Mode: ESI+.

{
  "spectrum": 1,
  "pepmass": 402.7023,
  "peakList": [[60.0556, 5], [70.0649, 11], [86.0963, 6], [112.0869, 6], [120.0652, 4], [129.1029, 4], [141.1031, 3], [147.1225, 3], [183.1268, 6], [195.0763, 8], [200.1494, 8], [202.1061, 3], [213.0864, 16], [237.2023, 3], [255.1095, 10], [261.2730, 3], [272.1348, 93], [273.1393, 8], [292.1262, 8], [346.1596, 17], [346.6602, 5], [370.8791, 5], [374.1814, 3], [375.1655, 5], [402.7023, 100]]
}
By mass alone: 112.0869 C5H10N3+, 86.0963 C5H12N+, 70.0649 C4H8N+.

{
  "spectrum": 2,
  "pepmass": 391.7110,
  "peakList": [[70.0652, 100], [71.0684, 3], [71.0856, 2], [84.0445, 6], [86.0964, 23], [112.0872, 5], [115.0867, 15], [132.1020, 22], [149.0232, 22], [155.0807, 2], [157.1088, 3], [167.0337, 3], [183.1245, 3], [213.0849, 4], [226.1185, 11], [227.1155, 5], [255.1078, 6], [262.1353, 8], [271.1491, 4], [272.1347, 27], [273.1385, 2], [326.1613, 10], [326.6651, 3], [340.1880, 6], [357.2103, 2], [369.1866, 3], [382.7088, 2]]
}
By mass alone: 132.1020 C6H14NO2+, 115.0867 C5H11N2O+, 112.0872 C5H10N3+, 86.0964 C5H12N+, 84.0445 C4H6NO+, 70.0652 C4H8N+. Often a marker: 86.0964 (leucine or isoleucine immonium), 70.0652 (proline immonium); isomers are possible.

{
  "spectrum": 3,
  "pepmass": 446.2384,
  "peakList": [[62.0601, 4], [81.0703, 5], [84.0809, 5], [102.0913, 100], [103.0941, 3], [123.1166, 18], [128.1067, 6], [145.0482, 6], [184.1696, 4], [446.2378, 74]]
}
Tentative composition C21H36NO9+.
Peak assignments: 81.0703 C6H9+; 84.0809 C5H10N+; 102.0913 C5H12NO+; 123.1166 C9H15+; 128.1067 C7H14NO+; 184.1696 C11H22NO+; 446.2378 C21H36NO9+ precursor
Candidates for C21H35NO9 [M+H]+, with the chance of each: CC1(C)CC(OC(=O)CCC(=O)OCCOC(=O)CCC(=O)O)CC(C)(C)N1CCO (in silico): 0.21; none of these: 0.79

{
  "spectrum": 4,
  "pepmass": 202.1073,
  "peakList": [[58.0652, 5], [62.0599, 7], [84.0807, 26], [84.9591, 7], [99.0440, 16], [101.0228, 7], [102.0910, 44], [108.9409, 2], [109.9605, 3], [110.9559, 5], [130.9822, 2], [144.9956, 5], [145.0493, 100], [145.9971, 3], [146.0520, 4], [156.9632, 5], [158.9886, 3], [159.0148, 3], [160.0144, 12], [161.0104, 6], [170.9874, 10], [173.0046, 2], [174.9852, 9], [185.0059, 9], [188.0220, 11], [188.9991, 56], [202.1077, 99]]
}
Tentative composition C9H16NO4+.
Peak assignments: 58.0652 C3H8N+; 62.0599 C2H8NO+; 84.0807 C5H10N+; 99.0440 C5H7O2+; 101.0228 C4H5O3+; 102.0910 C5H12NO+; 145.0493 C6H9O4+; 202.1077 C9H16NO4+ precursor

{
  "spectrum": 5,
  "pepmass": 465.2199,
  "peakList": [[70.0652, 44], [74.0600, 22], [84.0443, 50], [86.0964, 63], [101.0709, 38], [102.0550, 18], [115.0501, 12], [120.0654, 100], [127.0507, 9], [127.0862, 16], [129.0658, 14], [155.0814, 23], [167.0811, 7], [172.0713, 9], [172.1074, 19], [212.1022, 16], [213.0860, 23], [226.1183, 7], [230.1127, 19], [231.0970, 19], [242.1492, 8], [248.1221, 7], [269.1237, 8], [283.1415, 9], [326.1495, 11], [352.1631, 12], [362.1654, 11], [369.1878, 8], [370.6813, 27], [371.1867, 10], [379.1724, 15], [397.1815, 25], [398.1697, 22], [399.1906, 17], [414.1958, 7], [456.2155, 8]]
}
By mass alone: 172.1074 C7H14N3O2+, 172.0713 C6H10N3O3+, 167.0811 C8H11N2O2+, 155.0814 C7H11N2O2+, 129.0658 C5H9N2O2+, 127.0862 C6H11N2O+, 120.0654 C4H10NO3+, 115.0501 C4H7N2O2+, 102.0550 C4H8NO2+, 101.0709 C4H9N2O+, 86.0964 C5H12N+, 84.0443 C4H6NO+, 74.0600 C3H8NO+, 70.0652 C4H8N+. Often a marker: 86.0964 (leucine or isoleucine immonium), 84.0443 (glutamate or glutamine fragment), 70.0652 (proline immonium); isomers are possible.

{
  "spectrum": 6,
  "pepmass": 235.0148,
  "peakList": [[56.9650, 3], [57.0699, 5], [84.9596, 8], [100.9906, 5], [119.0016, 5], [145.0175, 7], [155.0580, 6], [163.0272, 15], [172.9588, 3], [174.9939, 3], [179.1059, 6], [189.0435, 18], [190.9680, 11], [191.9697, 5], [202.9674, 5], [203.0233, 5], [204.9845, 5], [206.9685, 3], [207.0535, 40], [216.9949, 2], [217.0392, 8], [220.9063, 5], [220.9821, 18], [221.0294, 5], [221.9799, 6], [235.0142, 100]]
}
Neutral losses: SO3 to 155.0580.

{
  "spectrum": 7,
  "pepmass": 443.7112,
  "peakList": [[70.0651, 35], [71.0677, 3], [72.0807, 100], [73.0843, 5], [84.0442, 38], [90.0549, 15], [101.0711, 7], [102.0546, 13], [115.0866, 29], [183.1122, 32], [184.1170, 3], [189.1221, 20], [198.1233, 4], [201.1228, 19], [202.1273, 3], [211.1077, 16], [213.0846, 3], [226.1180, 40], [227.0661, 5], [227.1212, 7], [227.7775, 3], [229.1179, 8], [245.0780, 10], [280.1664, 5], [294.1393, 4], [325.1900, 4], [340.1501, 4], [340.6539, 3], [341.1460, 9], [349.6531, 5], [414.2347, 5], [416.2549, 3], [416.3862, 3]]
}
By mass alone: 115.0866 C5H11N2O+, 102.0546 C4H8NO2+, 101.0711 C4H9N2O+, 90.0549 C3H8NO2+, 84.0442 C4H6NO+, 72.0807 C4H10N+, 70.0651 C4H8N+. Often a marker: 84.0442 (glutamate or glutamine fragment), 70.0651 (proline immonium); isomers are possible.

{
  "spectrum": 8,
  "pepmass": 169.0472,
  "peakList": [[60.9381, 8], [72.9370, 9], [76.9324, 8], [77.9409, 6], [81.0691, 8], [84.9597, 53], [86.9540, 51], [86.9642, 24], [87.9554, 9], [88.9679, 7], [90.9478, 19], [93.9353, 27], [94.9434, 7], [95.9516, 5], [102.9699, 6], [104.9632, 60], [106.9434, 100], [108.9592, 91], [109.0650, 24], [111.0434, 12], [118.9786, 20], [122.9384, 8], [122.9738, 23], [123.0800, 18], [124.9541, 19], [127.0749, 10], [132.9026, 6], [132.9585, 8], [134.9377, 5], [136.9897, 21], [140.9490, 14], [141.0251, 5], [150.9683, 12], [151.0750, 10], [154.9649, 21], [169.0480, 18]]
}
Reads as inorganic or metal-containing ion.

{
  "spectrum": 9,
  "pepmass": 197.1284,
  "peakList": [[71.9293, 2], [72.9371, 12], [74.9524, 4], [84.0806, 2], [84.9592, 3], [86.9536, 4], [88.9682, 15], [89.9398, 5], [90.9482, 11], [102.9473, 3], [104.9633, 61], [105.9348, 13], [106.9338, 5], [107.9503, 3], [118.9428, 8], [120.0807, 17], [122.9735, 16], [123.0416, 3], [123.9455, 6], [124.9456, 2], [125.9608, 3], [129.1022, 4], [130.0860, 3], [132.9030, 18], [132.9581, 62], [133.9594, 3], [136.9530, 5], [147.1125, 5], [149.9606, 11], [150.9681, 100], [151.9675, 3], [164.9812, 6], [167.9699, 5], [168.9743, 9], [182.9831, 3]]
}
Tentative composition C10H17N2O2+. The call may need more than this one scan. Much of the strong signal is not assigned to this ion.

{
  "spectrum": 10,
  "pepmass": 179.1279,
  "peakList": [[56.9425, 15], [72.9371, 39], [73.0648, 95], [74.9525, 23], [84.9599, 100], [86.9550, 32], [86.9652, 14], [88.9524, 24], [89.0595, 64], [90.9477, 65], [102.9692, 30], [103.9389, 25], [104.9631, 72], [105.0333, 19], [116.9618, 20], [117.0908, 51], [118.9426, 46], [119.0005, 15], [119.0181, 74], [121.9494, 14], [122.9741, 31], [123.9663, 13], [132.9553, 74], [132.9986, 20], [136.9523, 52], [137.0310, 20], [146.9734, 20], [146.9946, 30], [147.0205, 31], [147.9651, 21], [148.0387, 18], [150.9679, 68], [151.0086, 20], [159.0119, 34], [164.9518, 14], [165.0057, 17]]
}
Tentative composition C8H19O4+. The call may need more than this one scan. Much of the strong signal is not assigned to this ion.

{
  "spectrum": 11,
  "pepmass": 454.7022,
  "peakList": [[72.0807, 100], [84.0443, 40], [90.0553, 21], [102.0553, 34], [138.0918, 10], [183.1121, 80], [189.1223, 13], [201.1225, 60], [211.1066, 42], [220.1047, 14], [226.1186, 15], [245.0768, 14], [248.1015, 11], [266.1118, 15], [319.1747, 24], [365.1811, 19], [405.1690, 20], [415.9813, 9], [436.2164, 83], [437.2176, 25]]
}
By mass alone: 102.0553 C4H8NO2+, 90.0553 C3H8NO2+, 84.0443 C4H6NO+, 72.0807 C4H10N+. Often a marker: 84.0443 (glutamate or glutamine fragment); isomers are possible.

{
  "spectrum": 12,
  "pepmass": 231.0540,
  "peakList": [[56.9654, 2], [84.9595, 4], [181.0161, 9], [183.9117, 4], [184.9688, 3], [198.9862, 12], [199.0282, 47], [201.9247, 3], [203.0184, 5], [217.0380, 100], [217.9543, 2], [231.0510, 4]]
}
Ranked ion formulas (unconfirmed): C6H17O5P2+ (39% of fragment height). Neutral losses: CH4O to 199.0282.

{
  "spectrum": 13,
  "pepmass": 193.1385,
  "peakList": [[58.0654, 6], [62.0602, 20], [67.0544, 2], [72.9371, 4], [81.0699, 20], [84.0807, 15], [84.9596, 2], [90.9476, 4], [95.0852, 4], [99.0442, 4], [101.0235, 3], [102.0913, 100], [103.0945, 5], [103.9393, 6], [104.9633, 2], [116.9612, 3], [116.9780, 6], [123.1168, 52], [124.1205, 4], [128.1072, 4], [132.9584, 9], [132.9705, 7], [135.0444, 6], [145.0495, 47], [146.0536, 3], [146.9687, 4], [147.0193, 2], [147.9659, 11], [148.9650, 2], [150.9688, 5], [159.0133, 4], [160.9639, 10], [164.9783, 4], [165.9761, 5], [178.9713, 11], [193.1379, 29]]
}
By mass alone: 102.0913 C5H12NO+, 62.0602 C2H8NO+, 58.0654 C3H8N+.

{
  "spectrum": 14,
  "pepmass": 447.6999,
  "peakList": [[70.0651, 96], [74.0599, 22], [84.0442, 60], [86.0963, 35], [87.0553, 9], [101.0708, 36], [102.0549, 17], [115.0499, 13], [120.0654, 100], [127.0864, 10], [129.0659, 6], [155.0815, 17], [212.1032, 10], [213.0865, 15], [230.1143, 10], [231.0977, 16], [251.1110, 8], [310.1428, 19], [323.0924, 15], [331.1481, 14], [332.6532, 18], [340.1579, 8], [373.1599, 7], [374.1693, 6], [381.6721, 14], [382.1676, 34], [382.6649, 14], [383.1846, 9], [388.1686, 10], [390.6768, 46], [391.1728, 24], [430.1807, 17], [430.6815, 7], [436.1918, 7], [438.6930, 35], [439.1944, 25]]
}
By mass alone: 155.0815 C7H11N2O2+, 129.0659 C5H9N2O2+, 127.0864 C6H11N2O+, 120.0654 C4H10NO3+, 115.0499 C4H7N2O2+, 102.0549 C4H8NO2+, 101.0708 C4H9N2O+, 87.0553 C3H7N2O+, 86.0963 C5H12N+, 84.0442 C4H6NO+, 74.0599 C3H8NO+, 70.0651 C4H8N+. Often a marker: 86.0963 (leucine or isoleucine immonium), 84.0442 (glutamate or glutamine fragment), 70.0651 (proline immonium); isomers are possible.

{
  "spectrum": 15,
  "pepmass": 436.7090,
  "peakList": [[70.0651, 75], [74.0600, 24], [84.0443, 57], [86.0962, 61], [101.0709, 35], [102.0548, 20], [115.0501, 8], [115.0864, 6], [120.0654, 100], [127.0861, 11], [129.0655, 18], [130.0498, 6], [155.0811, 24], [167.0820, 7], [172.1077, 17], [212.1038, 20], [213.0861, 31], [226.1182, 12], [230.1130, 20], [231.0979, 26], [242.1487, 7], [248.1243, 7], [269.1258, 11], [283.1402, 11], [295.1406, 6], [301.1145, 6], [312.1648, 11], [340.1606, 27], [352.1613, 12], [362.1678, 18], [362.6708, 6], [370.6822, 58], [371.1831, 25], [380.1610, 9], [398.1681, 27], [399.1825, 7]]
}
By mass alone: 172.1077 C7H14N3O2+, 155.0811 C7H11N2O2+, 130.0498 C5H8NO3+, 129.0655 C5H9N2O2+, 127.0861 C6H11N2O+, 120.0654 C4H10NO3+, 115.0864 C5H11N2O+, 115.0501 C4H7N2O2+, 102.0548 C4H8NO2+, 101.0709 C4H9N2O+, 86.0962 C5H12N+, 84.0443 C4H6NO+, 74.0600 C3H8NO+, 70.0651 C4H8N+. Often a marker: 86.0962 (leucine or isoleucine immonium), 84.0443 (glutamate or glutamine fragment), 70.0651 (proline immonium); isomers are possible.
